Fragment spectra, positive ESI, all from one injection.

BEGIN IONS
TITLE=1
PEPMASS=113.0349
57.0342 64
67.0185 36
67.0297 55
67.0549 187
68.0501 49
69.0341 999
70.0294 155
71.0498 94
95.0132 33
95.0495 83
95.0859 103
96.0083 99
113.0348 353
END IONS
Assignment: [M+H]+ of C4H4N2O2; best candidate, uncertain: Uracil, O=c1cc[nH]c(=O)[nH]1. Retention time: 0.2 min.

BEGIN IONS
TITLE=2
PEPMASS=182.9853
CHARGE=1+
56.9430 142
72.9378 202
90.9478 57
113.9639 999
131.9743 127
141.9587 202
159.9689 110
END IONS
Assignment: Likely inorganic or metal-containing ion. (p = 0.80). Retention time: 0.2 min.

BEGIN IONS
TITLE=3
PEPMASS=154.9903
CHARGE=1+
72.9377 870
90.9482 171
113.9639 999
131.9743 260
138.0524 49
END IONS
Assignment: Likely inorganic or metal-containing ion. (p = 0.80). Retention time: 0.3 min.

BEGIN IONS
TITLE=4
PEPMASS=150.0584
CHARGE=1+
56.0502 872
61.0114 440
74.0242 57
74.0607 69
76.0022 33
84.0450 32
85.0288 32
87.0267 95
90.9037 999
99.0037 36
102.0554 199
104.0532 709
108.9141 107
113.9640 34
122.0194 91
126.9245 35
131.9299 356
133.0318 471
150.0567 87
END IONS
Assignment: [M+H]+ of C5H11NO2S, probably Methionine, CSCCC(N)C(=O)O. Class: Carboxylic acids and derivatives. (p = 0.84). Retention time: 0.4 min.
Peaks: 133.0318 C5H9O2S+ loss of NH3 | 104.0532 C4H10NS+ loss of CH2O2 | 102.0554 C4H8NO2+ loss of CH4S | 87.0267 C4H7S+ loss of CH5NO2 | 74.0607 C3H8NO+ loss of C2H4OS | 74.0242 C2H4NO2+ loss of C3H8S | 61.0114 C2H5S+ loss of C3H7NO2 | 56.0502 C3H6N+ loss of C2H6O2S
Possible structures for C5H11NO2S [M+H]+ (probability): 84% Methionine, CSCCC(N)C(=O)O | 16% something else

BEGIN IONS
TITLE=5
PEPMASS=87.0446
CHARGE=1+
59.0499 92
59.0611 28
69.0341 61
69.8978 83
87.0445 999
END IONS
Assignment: Likely formula C4H6O2 ([M+H]+, ion C4H7O2+). (p = 0.78). Retention time: 0.4 min.
Peaks: 87.0445 precursor | 69.0341 C4H5O+ loss of H2O | 59.0499 C3H7O+ loss of CO

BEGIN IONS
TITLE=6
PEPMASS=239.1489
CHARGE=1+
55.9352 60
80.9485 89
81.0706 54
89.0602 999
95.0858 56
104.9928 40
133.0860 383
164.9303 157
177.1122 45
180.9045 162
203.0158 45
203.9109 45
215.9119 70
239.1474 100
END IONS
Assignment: [M+H]+ of C10H22O6, probably pentaethylene glycol, OCCOCCOCCOCCOCCO. Class: Organooxygen compounds. (p = 0.74). Retention time: 0.4 min.
Peaks: 239.1474 precursor | 177.1122 C8H17O4+ (*CCOCCOCCOCCO) | 133.0860 C6H13O3+ (*CCOCCOCCO) | 95.0858 C7H11+ | 89.0602 C4H9O2+ (*CCOCCO) | 81.0706 C6H9+
Possible structures for C10H22O6 [M+H]+ (probability): 74% pentaethylene glycol, OCCOCCOCCOCCOCCO | 26% something else

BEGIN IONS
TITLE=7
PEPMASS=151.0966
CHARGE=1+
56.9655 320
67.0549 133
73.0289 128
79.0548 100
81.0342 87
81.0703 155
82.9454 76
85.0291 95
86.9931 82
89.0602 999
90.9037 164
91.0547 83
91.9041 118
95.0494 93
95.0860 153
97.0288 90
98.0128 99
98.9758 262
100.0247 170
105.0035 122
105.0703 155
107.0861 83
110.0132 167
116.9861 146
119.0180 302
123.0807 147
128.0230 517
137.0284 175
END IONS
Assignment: [M+H]+ of C6H14O4, probably Triethylene glycol, OCCOCCOCCO. Much of the strong signal is not assigned to this ion. Retention time: 0.4 min.

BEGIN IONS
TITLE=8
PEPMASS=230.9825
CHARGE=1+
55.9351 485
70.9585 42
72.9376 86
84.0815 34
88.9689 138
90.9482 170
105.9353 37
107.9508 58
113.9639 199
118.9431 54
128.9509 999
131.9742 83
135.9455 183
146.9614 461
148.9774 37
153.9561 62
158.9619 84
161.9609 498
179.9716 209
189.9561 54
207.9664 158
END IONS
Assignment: Likely inorganic or metal-containing ion. (p = 0.80). Retention time: 0.4 min.

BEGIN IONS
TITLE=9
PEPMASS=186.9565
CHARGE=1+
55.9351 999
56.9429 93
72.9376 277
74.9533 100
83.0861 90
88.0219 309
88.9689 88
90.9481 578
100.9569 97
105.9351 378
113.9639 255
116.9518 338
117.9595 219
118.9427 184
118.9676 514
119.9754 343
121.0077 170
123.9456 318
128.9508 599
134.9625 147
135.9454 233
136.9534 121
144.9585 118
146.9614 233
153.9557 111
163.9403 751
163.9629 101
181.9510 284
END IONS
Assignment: Likely inorganic or metal-containing ion. (p = 0.80). Retention time: 0.4 min.

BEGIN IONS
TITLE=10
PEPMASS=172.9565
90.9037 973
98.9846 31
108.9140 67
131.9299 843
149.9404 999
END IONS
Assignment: Likely inorganic or metal-containing ion. (p = 0.80). Retention time: 0.4 min.

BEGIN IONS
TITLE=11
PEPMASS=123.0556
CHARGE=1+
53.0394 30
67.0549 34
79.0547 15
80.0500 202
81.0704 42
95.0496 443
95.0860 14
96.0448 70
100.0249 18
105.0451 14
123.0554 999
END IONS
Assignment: The ion is C6H7N2O+. Retention time: 0.5 min.

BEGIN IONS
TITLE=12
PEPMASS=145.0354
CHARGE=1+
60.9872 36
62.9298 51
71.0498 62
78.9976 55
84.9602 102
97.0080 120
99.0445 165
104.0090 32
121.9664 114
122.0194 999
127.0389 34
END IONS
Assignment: Small ions: 99.0445 C5H7O2+. Retention time: 0.5 min.

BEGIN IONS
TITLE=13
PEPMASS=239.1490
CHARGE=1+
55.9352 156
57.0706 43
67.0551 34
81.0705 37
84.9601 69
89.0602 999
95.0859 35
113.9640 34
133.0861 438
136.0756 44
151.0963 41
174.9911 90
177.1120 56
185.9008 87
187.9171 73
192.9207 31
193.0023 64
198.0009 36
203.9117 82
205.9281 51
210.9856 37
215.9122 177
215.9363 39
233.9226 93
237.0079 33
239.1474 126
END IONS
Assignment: [M+H]+ of C10H22O6, probably pentaethylene glycol, OCCOCCOCCOCCOCCO. Class: Organooxygen compounds. (p = 0.79). Retention time: 0.6 min.
Peaks: 239.1474 precursor | 177.1120 C8H17O4+ (*CCOCCOCCOCCO) | 151.0963 C6H15O4+ (*OCCOCCOCCO) | 133.0861 C6H13O3+ (*CCOCCOCCO) | 89.0602 C4H9O2+ (*CCOCCO) | 57.0706 C4H9+
Possible structures for C10H22O6 [M+H]+ (probability): 79% pentaethylene glycol, OCCOCCOCCOCCOCCO | 21% something else

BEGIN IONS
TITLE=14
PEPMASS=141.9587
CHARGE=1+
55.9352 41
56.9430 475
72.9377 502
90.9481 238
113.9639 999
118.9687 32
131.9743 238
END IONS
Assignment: Likely inorganic or metal-containing ion. (p = 0.80). Retention time: 0.6 min.

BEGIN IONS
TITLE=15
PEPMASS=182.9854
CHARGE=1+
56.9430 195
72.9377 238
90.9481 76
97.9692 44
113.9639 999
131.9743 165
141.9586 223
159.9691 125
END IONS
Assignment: Likely inorganic or metal-containing ion. (p = 0.80). Retention time: 0.6 min.

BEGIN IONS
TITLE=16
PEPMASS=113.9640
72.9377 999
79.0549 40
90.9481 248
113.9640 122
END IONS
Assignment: Reads as iron adduct ion (FeC2H4NO+). (p = 0.97). Retention time: 0.6 min.

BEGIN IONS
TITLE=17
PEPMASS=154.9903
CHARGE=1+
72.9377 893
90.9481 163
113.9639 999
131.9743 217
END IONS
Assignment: Likely inorganic or metal-containing ion. (p = 0.80). Retention time: 0.6 min.

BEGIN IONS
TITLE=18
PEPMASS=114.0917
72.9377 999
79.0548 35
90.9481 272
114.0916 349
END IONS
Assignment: Ion formula probably C6H12NO+. Much of the strong signal is not assigned to this ion. Retention time: 0.6 min.

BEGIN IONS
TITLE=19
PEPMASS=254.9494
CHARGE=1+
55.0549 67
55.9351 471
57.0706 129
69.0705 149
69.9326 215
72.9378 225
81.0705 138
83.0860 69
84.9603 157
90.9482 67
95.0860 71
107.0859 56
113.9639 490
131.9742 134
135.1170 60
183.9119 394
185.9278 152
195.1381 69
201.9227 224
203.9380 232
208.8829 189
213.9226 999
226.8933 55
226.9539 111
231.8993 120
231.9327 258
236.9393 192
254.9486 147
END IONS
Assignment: Reads as iron adduct ion (FeC7H6N3O2Cl+). (p = 0.65). Retention time: 0.6 min.

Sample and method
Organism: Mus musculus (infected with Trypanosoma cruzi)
Acquired on: Q Exactive
Latitude and longitude as deposited: 35.19 N, 97.44 W
Extract: methanol (100%)
Health: acute Chagas disease
Material: blood plasma
Treatment: vehicle
Method: polar C18, positive mode, Q Exactive
Title: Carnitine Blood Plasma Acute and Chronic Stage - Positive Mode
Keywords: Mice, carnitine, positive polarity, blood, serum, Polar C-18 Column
